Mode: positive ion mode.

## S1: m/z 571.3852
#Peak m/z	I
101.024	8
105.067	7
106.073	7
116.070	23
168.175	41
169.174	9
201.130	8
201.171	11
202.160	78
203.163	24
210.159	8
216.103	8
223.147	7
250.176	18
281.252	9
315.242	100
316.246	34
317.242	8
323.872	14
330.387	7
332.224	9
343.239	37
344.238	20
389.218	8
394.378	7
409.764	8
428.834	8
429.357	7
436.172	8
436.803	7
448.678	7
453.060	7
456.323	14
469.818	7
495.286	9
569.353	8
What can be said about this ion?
Low-mass fragments fit 168.175 C11H22N+, 116.070 C5H10NO2+. No formula scored well. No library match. RT 384 s.

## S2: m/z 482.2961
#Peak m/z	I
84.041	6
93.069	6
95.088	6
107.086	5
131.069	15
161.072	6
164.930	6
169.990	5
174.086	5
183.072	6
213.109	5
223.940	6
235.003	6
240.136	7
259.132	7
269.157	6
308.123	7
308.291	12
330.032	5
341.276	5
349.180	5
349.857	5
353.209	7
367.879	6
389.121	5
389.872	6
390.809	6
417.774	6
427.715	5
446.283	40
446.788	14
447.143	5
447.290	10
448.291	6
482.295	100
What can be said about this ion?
Neutral losses: C2H8NO4P to 341.276. Low-mass fragments fit 174.086 C6H12N3O3+, 107.086 C8H11+. No formula scored well. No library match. RT 389 s.

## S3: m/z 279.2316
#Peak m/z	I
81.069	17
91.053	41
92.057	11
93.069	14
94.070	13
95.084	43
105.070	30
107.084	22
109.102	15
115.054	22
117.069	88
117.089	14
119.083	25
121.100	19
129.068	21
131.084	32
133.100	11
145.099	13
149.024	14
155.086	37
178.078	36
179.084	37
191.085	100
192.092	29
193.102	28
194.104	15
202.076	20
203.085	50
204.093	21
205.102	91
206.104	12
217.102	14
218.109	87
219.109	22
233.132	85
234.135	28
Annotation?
Ion formula C18H31O2+; adduct and structure open. A better scan would help confirm this. Much of the strong signal is not assigned to this ion. RT 397 s.

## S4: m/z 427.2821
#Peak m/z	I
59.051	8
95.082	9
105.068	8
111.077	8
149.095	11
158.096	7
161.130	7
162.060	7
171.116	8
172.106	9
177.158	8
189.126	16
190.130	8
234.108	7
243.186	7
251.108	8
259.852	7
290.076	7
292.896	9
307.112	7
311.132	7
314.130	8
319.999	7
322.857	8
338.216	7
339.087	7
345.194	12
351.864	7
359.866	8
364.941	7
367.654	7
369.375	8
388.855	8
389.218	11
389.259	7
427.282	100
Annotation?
Ion formula C25H40NaO4+; adduct and structure open. Another ion of the same compound would help confirm this. RT 400 s.

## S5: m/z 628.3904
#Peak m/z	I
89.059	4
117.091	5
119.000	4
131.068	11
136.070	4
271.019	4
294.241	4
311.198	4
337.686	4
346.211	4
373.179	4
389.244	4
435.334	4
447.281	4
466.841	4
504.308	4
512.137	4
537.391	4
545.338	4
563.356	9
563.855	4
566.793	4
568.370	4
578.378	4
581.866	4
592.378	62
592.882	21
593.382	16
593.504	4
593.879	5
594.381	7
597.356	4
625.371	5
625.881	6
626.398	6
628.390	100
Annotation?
Low-mass fragments fit 117.091 C6H13O2+, 89.059 C4H9O2+. No formula scored well. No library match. RT 415 s.

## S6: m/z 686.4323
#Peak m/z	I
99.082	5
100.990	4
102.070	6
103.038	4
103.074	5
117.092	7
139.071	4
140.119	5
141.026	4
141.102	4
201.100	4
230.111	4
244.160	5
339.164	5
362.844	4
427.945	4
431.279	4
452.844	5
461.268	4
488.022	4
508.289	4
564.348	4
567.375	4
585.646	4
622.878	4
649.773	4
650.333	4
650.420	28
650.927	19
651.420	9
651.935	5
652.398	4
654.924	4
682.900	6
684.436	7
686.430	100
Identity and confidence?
Low-mass fragments fit 117.092 C6H13O2+, 103.038 C4H7O3+. No formula scored well. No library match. RT 441 s.

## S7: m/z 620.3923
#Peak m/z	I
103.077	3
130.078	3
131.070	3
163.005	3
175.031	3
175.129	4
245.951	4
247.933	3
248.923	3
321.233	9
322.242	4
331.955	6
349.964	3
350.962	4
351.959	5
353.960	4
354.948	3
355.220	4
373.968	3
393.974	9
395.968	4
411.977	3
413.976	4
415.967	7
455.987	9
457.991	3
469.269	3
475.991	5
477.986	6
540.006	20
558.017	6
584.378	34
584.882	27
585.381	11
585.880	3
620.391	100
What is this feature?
Low-mass fragments fit 131.070 C6H11O3+. No formula scored well. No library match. RT 443 s.

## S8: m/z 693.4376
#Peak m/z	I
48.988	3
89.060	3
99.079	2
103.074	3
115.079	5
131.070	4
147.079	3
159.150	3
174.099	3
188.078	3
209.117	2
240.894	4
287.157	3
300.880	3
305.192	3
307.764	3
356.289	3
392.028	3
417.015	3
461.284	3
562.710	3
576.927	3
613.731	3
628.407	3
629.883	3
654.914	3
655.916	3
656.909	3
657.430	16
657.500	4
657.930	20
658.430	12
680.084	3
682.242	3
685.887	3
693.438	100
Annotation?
Low-mass fragments fit 159.150 C8H19N2O+, 89.060 C4H9O2+. Commonly read as 89.060 (polyethylene glycol unit), though other structures fit. No formula scored well. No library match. RT 453 s.

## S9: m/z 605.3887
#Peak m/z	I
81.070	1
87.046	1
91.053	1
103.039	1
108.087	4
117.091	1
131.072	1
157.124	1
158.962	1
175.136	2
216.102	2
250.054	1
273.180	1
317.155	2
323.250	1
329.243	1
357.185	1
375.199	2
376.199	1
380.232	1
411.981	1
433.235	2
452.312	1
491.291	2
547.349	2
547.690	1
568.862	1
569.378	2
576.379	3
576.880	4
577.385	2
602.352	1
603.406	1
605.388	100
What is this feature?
Low-mass fragments fit 117.091 C6H13O2+, 103.039 C4H7O3+, 81.070 C6H9+. No formula scored well. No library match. RT 463 s.

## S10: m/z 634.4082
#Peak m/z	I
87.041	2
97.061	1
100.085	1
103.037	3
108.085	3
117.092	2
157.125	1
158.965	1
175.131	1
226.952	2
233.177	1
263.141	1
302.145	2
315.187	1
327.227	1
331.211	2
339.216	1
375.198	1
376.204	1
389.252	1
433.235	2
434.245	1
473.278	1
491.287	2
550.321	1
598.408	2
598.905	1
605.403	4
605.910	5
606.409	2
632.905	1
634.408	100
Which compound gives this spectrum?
Neutral losses: CO to 606.409. Low-mass fragments fit 117.092 C6H13O2+. No formula scored well. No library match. RT 475 s.

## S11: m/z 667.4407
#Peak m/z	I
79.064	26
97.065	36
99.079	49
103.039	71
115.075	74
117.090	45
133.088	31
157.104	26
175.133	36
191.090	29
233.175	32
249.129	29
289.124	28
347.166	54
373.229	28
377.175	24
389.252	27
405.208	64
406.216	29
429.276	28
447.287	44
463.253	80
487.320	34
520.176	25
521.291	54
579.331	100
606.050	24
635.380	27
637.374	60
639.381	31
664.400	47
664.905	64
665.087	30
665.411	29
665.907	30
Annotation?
Low-mass fragments fit 115.075 C6H11O2+, 103.039 C4H7O3+. No formula scored well. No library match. RT 476 s.

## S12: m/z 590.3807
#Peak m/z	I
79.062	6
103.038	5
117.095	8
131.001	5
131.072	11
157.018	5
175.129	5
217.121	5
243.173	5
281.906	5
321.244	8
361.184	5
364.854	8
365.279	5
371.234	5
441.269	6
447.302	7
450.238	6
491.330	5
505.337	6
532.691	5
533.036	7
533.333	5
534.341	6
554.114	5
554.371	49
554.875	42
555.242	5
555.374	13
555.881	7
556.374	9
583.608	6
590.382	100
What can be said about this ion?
Best ion formula, uncertain: C30H57NO8P+. RT 479 s.

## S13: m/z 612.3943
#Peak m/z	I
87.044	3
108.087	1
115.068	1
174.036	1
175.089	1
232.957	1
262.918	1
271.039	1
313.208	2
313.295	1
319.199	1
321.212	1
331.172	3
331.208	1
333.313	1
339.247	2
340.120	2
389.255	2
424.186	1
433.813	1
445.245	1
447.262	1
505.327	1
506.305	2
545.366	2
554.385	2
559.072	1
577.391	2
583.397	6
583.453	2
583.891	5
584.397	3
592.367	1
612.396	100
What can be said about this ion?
Neutral losses: CO to 584.397. Low-mass fragments fit 87.044 C4H7O2+. No formula scored well. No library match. RT 483 s.

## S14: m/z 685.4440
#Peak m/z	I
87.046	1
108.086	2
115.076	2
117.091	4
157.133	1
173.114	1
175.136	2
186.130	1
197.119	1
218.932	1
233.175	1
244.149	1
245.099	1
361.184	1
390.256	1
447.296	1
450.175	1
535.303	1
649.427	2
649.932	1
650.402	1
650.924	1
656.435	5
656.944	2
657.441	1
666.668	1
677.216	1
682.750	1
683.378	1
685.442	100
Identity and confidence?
Neutral losses: H2O + NH3 to 650.402. Low-mass fragments fit 117.091 C6H13O2+, 115.076 C6H11O2+. No formula scored well. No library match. RT 485 s.

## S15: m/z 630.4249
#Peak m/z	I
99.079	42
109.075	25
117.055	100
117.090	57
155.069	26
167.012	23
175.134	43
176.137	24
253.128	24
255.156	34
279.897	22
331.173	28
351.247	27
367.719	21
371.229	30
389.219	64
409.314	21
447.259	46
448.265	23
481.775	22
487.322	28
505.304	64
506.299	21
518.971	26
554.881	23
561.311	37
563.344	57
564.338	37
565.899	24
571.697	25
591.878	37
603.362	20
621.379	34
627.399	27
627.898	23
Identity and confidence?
Low-mass fragments fit 117.055 C5H9O3+, 109.075 C6H9N2+. No formula scored well. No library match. RT 493 s.

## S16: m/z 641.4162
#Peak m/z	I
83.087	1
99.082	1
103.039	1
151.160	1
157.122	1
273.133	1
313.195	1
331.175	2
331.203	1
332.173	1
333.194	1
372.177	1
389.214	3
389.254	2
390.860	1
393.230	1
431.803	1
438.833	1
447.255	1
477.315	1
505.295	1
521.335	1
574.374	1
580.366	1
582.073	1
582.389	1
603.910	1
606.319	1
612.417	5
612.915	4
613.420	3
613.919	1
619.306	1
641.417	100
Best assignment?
Neutral losses: CO to 613.420. Low-mass fragments fit 103.039 C4H7O3+. No formula scored well. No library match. RT 495 s.

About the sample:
Source: Mus musculus
Mass spectrometer: maXis
Study design: Fecal metabolomics of young male mice given human milk oligosaccharides or related oligosaccharides (2FL, 3SL, 6SL, GOS, pooled HMO) in drinking water. Feces were sampled before, during and after treatment to follow the metabolic effect over time.
This injection: time: day of treatment: d4; method: C18 reverse phase, positive ESI LC-MS/MS; treatment: GOS in drinking water; material: feces; treatment stage: Treatment
Tags: Metabolomics
